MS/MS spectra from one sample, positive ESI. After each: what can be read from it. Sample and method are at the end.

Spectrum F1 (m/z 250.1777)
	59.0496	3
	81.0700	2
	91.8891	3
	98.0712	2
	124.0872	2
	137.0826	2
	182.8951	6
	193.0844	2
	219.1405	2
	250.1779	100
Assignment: Composition C13H25NNaO2+; not identified further. Another ion of the same compound would help confirm this. Observed at 429 s.

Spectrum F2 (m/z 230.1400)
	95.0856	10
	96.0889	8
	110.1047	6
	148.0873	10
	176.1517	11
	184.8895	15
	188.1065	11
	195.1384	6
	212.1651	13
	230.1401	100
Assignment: Best ion formula, uncertain: C12H16N5+. This spectrum alone may not be enough to confirm it. Confidence 0.69. Observed at 437 s.
Assigned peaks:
95.0856 = C7H11+
148.0873 = C8H10N3+ loss of C4H6N2
188.1065 = C10H12N4+•
230.1401 = C12H16N5+ (precursor)

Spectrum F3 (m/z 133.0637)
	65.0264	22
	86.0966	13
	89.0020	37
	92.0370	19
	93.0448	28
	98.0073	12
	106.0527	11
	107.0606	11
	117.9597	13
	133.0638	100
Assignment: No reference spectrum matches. Formula: undetermined. Losses from the precursor: HCN to 106.0527. Fragments with one fitting formula: 93.0448 C5H5N2+, 86.0966 C5H12N+. Observed at 431 s.

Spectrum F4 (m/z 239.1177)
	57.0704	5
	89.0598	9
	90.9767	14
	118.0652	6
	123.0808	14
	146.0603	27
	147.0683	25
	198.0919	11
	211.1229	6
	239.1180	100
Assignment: Composition C15H15N2O+; not identified further. A better scan would help confirm this. Confidence 0.97. Observed at 418 s.
Assigned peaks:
57.0704 = C4H9+
118.0652 = C8H8N+
123.0808 = C8H11O+
146.0603 = C9H8NO+ loss of C6H7N
147.0683 = C9H9NO+•
198.0919 = C13H12NO+ loss of C2H3N
211.1229 = C14H15N2+ loss of CO
239.1180 = C15H15N2O+ (precursor)

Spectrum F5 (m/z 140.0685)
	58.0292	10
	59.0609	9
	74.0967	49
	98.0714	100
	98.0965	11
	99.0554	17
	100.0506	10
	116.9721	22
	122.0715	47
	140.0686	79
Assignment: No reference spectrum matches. Formula: undetermined. Fragments with one fitting formula: 100.0506 C3H6N3O+, 99.0554 C4H7N2O+, 98.0714 C4H8N3+, 59.0609 C2H7N2+, 58.0292 C2H4NO+. Observed at 418 s.

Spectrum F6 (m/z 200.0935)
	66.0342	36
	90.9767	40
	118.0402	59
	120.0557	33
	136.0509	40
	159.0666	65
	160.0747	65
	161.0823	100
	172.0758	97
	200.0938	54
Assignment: Best ion formula, uncertain: C10H10N5+. This spectrum alone may not be enough to confirm it. Confidence 0.80. Observed at 436 s.
Assigned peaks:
66.0342 = C4H4N+
118.0402 = C6H4N3+ loss of C4H6N2
120.0557 = C6H6N3+ loss of C4H4N2
159.0666 = C8H7N4+ loss of C2H3N
160.0747 = C8H8N4+•
161.0823 = C8H9N4+ loss of C2HN
200.0938 = C10H10N5+ (precursor)

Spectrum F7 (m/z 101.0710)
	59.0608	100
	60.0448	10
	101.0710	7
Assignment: C4H9N2O+; most likely C4H8N2O as [M+H]+. No structure assigned. Confidence 0.80. Observed at 446 s.
Assigned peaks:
59.0608 = C2H7N2+ loss of C2H2O
60.0448 = C2H6NO+ loss of C2H3N
101.0710 = C4H9N2O+ (precursor)

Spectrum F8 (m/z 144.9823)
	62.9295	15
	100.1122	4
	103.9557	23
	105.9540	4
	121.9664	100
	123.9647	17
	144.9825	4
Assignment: Likely inorganic or metal-containing ion. Confidence 0.80. Observed at 444 s.

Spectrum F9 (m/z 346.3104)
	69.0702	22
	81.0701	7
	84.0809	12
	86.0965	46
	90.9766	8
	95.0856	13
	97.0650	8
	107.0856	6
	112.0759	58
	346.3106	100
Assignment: C23H40NO+; most likely C23H39NO as [M+H]+. No structure assigned. Likely class: Piperidines. Confidence 0.95. Observed at 429 s.
Assigned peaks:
69.0702 = C5H9+
81.0701 = C6H9+
84.0809 = C5H10N+
86.0965 = C5H12N+
95.0856 = C7H11+
97.0650 = C6H9O+
107.0856 = C8H11+
112.0759 = C6H10NO+
346.3106 = C23H40NO+ (precursor)

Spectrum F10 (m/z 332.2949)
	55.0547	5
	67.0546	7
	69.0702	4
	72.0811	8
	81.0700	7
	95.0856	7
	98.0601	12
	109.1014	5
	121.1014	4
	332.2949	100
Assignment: Tentatively the lipid FA 18:3 amide of pyrrolidine (C22H37NO, [M+H]+). Confidence 0.67. Observed at 430 s.
Assigned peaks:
55.0547 = C4H7+
67.0546 = C5H7+
69.0702 = C5H9+
72.0811 = C4H10N+
81.0700 = C6H9+
95.0856 = C7H11+
98.0601 = C5H8NO+
109.1014 = C8H13+
121.1014 = C9H13+
332.2949 = C22H38NO+ (precursor)

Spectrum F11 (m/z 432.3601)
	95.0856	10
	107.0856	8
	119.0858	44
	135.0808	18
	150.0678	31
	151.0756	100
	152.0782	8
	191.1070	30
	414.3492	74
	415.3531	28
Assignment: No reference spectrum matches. Tentative formulas, best first: C24H51NO3P+ (score 0.24, explains 87%). Losses from the precursor: H2O to 414.3492. Fragments with one fitting formula: 151.0756 C9H11O2+, 135.0808 C9H11O+, 119.0858 C9H11+, 107.0856 C8H11+, 95.0856 C7H11+. Observed at 428 s.

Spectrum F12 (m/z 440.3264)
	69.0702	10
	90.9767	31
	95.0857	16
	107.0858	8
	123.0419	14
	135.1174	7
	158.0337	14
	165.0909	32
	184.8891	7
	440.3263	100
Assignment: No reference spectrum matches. Formula: undetermined. Fragments with one fitting formula: 135.1174 C10H15+, 107.0858 C8H11+, 95.0857 C7H11+, 69.0702 C5H9+. Observed at 415 s.

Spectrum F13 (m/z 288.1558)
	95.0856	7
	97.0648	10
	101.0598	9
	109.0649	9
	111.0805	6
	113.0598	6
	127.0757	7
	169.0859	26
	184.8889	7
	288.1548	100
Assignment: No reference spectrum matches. Tentative formulas, best first: C12H22N3O5+ (score 0.09, explains 78%). Fragments with one fitting formula: 127.0757 C7H11O2+, 113.0598 C6H9O2+, 111.0805 C7H11O+, 109.0649 C7H9O+, 101.0598 C5H9O2+, 97.0648 C6H9O+, 95.0856 C7H11+. Observed at 426 s.

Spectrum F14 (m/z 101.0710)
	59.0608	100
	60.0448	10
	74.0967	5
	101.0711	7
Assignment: C4H9N2O+; most likely C4H8N2O as [M+H]+. No structure assigned. Likely class: Carboxylic acids and derivatives. Confidence 0.82. Observed at 425 s.
Structure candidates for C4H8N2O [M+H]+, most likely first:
N-(1-aminoethylidene)acetamide, CC(=O)N=C(C)N: 0.20
N-(methyliminomethyl)acetamide, CN=CNC(C)=O: 0.05
something else: 0.75
Assigned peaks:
59.0608 = C2H7N2+ loss of C2H2O
60.0448 = C2H6NO+ loss of C2H3N
101.0711 = C4H9N2O+ (precursor)

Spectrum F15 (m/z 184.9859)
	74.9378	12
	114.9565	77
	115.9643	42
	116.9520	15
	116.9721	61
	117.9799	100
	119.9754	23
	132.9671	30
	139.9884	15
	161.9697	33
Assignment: Likely inorganic or metal-containing ion. A better scan would help confirm this. Confidence 0.78. Observed at 443 s.

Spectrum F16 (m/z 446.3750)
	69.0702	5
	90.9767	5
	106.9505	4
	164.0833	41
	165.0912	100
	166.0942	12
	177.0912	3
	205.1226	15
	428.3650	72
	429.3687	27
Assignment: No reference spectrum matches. Tentative formulas, best first: C27H48N3O2+ (score 0.66, explains 66%). If right, neutral C27H47N3O2, [M+H]+. Assuming C27H48N3O2+: assigned ions: 428.3650 C27H46N3O+, 205.1226 C13H17O2+, 165.0912 C10H13O2+, 69.0702 C5H9+. Losses from the precursor: H2O to 428.3650. Observed at 437 s.

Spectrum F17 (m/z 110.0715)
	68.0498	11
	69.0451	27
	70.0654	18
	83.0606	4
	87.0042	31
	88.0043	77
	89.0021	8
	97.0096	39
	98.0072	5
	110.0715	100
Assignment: Composition C5H8N3+; not identified further. A better scan would help confirm this. Observed at 415 s.

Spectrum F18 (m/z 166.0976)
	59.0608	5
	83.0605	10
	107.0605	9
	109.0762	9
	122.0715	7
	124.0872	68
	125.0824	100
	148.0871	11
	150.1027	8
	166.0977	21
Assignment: C8H12N3O+; most likely C8H11N3O as [M+H]+. No structure assigned. Observed at 435 s.

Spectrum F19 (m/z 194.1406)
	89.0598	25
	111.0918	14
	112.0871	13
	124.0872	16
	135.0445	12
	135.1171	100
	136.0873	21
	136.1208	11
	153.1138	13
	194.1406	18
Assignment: Composition C9H16N5+; not identified further. Another ion of the same compound would help confirm this. Observed at 441 s.

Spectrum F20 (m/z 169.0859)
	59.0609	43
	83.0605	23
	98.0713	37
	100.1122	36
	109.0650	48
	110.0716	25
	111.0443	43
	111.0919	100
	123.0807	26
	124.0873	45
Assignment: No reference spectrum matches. Formula: undetermined. Losses from the precursor: CH2O2 to 123.0807, C2H4O2 to 109.0650. Fragments with one fitting formula: 124.0873 C6H10N3+, 123.0807 C8H11O+, 111.0919 C6H11N2+, 111.0443 C6H7O2+, 110.0716 C5H8N3+, 109.0650 C7H9O+, 98.0713 C4H8N3+, 59.0609 C2H7N2+. Observed at 429 s.

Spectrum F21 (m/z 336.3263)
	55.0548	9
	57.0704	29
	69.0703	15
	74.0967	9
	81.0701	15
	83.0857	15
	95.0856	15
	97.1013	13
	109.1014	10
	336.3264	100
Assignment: Likely the lipid FA 18:2 amide of isobutylamine (C22H41NO, [M+H]+). Confidence 0.74. Observed at 431 s.
Assigned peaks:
55.0548 = C4H7+
57.0704 = C4H9+
69.0703 = C5H9+
74.0967 = C4H12N+
81.0701 = C6H9+
83.0857 = C6H11+
95.0856 = C7H11+
97.1013 = C7H13+
109.1014 = C8H13+
336.3264 = C22H42NO+ (precursor)

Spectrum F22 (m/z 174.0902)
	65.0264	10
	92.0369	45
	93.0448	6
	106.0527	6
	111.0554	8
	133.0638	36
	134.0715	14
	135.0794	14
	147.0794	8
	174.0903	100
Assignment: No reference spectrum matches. Formula: undetermined. Losses from the precursor: HCN to 147.0794. Fragments with one fitting formula: 134.0715 C7H8N3+. Observed at 442 s.

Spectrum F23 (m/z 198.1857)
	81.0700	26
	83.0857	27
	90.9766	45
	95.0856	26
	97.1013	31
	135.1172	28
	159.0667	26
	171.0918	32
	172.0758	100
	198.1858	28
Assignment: C12H24NO+; most likely C12H23NO as [M+H]+. No structure assigned. Confidence 0.86. Observed at 425 s.
Assigned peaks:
81.0700 = C6H9+
83.0857 = C6H11+
95.0856 = C7H11+
97.1013 = C7H13+
135.1172 = C10H15+ loss of C2H9NO
198.1858 = C12H24NO+ (precursor)

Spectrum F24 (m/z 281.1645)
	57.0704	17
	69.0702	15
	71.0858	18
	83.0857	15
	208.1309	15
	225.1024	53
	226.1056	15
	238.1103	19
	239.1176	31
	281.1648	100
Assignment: Composition C18H21N2O+; not identified further. A better scan would help confirm this. Confidence 0.91. Observed at 445 s.
Assigned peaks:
57.0704 = C4H9+
69.0702 = C5H9+
71.0858 = C5H11+
83.0857 = C6H11+
225.1024 = C14H13N2O+ loss of C4H8
238.1103 = C15H14N2O+•
239.1176 = C15H15N2O+ loss of C3H6
281.1648 = C18H21N2O+ (precursor)

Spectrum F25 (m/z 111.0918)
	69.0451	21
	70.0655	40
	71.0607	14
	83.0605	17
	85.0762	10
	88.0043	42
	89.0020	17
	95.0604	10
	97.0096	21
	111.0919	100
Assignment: Composition C6H11N2+; not identified further. Confidence 1.00. Observed at 425 s.
Assigned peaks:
69.0451 = C3H5N2+ loss of C3H6
70.0655 = C4H8N+ loss of C2H3N
71.0607 = C3H7N2+ loss of C3H4
83.0605 = C4H7N2+ loss of C2H4
85.0762 = C4H9N2+ loss of C2H2
95.0604 = C5H7N2+ loss of CH4
111.0919 = C6H11N2+ (precursor)

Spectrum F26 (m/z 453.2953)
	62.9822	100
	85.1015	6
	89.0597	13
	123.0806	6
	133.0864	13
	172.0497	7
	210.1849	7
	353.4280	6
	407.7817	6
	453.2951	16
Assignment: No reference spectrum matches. Formula: undetermined. Fragments with one fitting formula: 133.0864 C6H13O3+, 123.0806 C8H11O+, 89.0597 C4H9O2+, 85.1015 C6H13+. Observed at 430 s.

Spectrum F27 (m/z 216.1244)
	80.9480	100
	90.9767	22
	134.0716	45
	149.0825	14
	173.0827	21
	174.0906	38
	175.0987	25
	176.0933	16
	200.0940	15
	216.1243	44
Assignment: Best ion formula, uncertain: C11H14N5+. Another ion of the same compound would help confirm this. Confidence 0.69. Observed at 442 s.
Assigned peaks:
134.0716 = C7H8N3+ loss of C4H6N2
149.0825 = C7H9N4+ loss of C4H5N
173.0827 = C9H9N4+ loss of C2H5N
174.0906 = C9H10N4+•
175.0987 = C9H11N4+ loss of C2H3N
176.0933 = C8H10N5+ loss of C3H4
200.0940 = C10H10N5+ loss of CH4
216.1243 = C11H14N5+ (precursor)

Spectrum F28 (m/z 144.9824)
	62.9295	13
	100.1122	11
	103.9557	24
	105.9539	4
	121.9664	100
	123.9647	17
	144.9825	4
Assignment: Likely inorganic or metal-containing ion. Confidence 0.80. Observed at 420 s.

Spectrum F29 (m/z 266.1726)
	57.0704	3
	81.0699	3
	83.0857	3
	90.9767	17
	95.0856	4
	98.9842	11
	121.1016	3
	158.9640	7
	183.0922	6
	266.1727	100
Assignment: Composition C13H25NNaO3+; not identified further. Another ion of the same compound would help confirm this. Observed at 428 s.

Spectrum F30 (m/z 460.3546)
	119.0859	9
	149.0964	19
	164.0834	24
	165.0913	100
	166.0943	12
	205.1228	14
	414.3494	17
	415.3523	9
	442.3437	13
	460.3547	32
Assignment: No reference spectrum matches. Tentative formulas, best first: C25H51NO4P+ (score 0.51, explains 81%); C27H46N3O3+ (score 0.48, explains 86%). If right, neutral C25H50NO4P, [M+H]+. Assuming C25H51NO4P+: fragments: 149.0964 C10H13O+, 119.0859 C9H11+. Losses from the precursor: H2O to 442.3437, CH2O2 to 414.3494. Observed at 424 s.

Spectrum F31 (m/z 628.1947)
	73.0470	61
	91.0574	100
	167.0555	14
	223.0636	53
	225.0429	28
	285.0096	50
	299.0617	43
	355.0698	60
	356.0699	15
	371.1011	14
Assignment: Likely siloxane background ion. Confidence 0.95. Observed at 439 s.

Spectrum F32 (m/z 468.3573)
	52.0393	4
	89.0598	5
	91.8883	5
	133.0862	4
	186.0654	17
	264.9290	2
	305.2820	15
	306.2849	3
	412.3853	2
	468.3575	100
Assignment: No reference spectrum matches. Formula: undetermined. Fragments with one fitting formula: 133.0862 C6H13O3+, 89.0598 C4H9O2+. Observed at 439 s.

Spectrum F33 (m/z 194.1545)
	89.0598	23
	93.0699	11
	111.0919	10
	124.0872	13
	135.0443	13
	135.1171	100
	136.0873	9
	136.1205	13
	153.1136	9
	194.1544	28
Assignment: Best ion formula, uncertain: C12H20NO+. This spectrum alone may not be enough to confirm it. Confidence 0.75. Observed at 426 s.
Assigned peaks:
93.0699 = C7H9+
135.1171 = C10H15+ loss of C2H5NO
194.1544 = C12H20NO+ (precursor)

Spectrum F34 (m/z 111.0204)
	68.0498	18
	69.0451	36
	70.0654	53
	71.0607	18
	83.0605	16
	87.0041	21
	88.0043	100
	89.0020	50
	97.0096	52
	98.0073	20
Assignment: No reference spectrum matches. Formula: undetermined. Observed at 416 s.
